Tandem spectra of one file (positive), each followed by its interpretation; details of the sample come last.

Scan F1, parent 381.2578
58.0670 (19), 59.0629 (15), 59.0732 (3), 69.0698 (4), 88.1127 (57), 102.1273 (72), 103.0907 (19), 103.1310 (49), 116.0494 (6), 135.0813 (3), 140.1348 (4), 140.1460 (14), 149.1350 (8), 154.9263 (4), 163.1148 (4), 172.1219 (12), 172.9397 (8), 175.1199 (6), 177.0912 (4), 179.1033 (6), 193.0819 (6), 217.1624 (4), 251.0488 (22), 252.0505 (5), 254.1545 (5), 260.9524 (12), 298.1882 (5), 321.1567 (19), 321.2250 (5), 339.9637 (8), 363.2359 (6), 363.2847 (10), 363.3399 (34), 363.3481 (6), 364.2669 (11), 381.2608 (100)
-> By mass alone: 116.0494 C8H6N+, 102.1273 C6H16N+, 88.1127 C5H14N+, 69.0698 C5H9+. No confident formula. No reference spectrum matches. RT = 84 s

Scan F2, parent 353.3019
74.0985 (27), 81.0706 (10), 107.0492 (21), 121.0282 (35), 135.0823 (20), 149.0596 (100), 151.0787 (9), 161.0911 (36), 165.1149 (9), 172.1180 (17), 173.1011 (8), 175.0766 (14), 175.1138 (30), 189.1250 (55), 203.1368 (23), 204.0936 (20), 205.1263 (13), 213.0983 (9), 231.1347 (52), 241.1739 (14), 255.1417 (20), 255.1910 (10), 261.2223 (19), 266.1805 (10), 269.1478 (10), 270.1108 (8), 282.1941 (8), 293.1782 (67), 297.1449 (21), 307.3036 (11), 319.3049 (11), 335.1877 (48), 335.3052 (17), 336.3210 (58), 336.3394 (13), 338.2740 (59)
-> By mass alone: 172.1180 C6H14N5O+, 81.0706 C6H9+. No confident formula. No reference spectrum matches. RT = 106 s

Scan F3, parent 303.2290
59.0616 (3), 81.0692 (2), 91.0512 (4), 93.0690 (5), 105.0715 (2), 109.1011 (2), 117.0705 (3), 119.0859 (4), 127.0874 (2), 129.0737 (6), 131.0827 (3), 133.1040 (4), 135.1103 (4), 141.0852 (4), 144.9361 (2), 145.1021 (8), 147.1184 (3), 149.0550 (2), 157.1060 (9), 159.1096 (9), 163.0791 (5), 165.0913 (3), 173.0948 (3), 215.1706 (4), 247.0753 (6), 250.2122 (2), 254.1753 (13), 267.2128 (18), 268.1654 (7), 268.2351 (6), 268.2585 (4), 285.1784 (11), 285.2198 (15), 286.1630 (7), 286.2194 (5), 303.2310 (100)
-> Neutral losses: H2O to 285.2198. By mass alone: 127.0874 C6H11N2O+, 109.1011 C8H13+, 93.0690 C7H9+, 81.0692 C6H9+. No confident formula. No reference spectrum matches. RT = 54 s

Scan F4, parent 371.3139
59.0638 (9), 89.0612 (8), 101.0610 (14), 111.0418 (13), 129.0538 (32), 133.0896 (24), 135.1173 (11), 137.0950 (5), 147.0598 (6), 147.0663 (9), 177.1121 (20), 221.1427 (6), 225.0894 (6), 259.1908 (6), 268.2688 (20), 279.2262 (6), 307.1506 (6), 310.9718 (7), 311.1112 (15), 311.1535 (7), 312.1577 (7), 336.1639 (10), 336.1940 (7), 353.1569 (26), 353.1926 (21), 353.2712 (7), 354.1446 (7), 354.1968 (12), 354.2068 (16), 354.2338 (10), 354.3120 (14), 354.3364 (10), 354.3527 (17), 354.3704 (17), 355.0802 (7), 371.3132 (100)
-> Tentative composition C22H43O4+. This spectrum alone may not be enough to confirm it. RT = 21 s

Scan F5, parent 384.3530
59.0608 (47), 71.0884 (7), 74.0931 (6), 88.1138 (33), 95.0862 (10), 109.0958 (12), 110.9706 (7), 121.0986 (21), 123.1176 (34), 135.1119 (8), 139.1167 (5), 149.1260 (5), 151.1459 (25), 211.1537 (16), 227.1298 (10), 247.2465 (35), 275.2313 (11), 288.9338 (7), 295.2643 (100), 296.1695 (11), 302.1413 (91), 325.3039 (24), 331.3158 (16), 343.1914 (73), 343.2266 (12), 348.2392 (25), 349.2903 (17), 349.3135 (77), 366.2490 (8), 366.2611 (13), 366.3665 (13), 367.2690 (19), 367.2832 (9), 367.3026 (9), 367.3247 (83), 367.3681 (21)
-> By mass alone: 135.1119 C5H15N2O2+, 123.1176 C9H15+, 95.0862 C7H11+, 59.0608 C2H7N2+. No confident formula. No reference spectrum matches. RT = 104 s

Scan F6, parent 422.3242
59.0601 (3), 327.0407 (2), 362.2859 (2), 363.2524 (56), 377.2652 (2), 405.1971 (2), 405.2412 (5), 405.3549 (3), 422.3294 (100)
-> Neutral losses: C3H9N to 363.2524. By mass alone: 59.0601 C2H7N2+. No confident formula. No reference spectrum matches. RT = 90 s

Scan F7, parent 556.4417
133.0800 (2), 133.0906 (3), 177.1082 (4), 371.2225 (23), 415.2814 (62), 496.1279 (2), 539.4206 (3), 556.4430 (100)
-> Tentative composition C28H62NO9+. This scan alone may not settle the call. RT = 88 s

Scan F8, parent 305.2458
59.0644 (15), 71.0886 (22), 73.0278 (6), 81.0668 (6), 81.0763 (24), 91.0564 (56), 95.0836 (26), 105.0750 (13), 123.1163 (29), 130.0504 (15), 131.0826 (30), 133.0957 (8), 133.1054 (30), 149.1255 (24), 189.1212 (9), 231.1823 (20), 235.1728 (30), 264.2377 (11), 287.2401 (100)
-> By mass alone: 123.1163 C9H15+, 73.0278 C3H5O2+. No confident formula. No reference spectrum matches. RT = 111 s

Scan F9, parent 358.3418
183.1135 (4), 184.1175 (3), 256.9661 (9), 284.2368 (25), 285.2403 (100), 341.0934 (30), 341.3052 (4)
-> Ranked ion formulas (unconfirmed): C20H44N3O2+ 0.09. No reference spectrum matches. RT = 64 s

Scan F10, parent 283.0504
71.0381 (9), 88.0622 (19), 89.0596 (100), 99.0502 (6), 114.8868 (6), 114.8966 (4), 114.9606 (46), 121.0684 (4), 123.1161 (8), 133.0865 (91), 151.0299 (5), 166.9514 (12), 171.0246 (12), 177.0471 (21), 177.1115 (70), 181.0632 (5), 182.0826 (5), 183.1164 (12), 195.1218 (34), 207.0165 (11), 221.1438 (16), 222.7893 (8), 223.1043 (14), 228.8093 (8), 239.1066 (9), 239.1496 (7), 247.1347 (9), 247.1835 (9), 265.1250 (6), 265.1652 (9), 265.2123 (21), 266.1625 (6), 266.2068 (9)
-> By mass alone: 133.0865 C6H13O3+. Commonly read as 133.0865 (polyethylene glycol unit), though other structures fit. No confident formula. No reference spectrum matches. RT = 22 s

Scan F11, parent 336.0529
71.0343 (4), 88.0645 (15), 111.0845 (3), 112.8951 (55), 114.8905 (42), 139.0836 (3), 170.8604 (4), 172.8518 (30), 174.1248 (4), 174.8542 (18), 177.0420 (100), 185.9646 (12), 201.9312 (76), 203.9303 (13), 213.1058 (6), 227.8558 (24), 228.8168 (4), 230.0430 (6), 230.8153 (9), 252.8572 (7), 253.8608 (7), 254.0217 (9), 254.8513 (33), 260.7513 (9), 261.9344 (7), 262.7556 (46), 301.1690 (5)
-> Reads as inorganic or metal-containing ion. RT = 22 s

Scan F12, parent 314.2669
88.1124 (6), 91.0543 (8, C7H7+), 92.0570 (4), 95.0870 (5), 107.0840 (4), 109.1014 (6, C8H13+), 119.0870 (3), 121.1008 (4), 123.1178 (4), 137.0940 (7), 147.1183 (5), 149.0247 (13), 149.1329 (5, C11H17+), 150.0634 (4), 155.1046 (4), 165.1311 (3), 173.1305 (3), 177.1651 (3), 183.1360 (6), 203.1787 (8, C15H23+), 233.2246 (7, C17H29+), 243.2094 (10, C18H27+), 251.2368 (9, C17H31O+), 261.2215 (12, C18H29O+), 273.1401 (3), 279.2312 (82, C18H31O2+), 296.2867 (4), 296.3170 (3), 297.1862 (8), 297.2411 (100, C18H33O3+), 314.2688 (24, C18H36NO3+ (precursor))
-> Ion C18H36NO3+, likely [M+NH4]+ of C18H32O3; structure open. RT = 50 s

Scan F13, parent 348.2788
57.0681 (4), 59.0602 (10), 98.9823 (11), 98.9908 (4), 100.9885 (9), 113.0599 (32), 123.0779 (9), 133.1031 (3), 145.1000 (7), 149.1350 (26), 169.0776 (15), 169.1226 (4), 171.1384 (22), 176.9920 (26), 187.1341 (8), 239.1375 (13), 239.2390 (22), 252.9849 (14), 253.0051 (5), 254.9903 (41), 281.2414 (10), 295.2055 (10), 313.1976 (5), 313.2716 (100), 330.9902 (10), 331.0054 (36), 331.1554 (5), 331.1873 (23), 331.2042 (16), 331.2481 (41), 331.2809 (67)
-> By mass alone: 113.0599 C6H9O2+, 59.0602 C2H7N2+. No confident formula. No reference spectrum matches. RT = 99 s

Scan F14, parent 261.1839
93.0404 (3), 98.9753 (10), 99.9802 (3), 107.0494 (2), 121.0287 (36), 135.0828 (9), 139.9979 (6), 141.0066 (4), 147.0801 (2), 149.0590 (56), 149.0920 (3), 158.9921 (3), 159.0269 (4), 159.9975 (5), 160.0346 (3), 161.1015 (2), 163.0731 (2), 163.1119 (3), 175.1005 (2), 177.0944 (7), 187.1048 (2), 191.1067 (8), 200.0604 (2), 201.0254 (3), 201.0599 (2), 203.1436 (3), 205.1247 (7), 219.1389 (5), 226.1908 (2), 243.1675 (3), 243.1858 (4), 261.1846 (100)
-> Ranked ion formulas (unconfirmed): C17H25O2+ 0.44. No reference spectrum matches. RT = 96 s

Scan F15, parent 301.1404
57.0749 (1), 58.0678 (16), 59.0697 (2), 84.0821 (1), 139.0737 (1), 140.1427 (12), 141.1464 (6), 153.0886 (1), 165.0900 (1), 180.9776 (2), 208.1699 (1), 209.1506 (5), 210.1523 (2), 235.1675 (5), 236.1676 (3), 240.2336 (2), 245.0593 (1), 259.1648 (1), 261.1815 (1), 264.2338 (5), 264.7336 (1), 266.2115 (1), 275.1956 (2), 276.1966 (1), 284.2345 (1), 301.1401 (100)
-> Tentative composition C16H22NaO4+. Another ion of the same compound would help confirm this. RT = 53 s

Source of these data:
Source: Mus musculus
Time: 24 weeks of age
Strain: C57BL/6
Treatment: high-fat diet
Material: dorsal root ganglia
Dataset: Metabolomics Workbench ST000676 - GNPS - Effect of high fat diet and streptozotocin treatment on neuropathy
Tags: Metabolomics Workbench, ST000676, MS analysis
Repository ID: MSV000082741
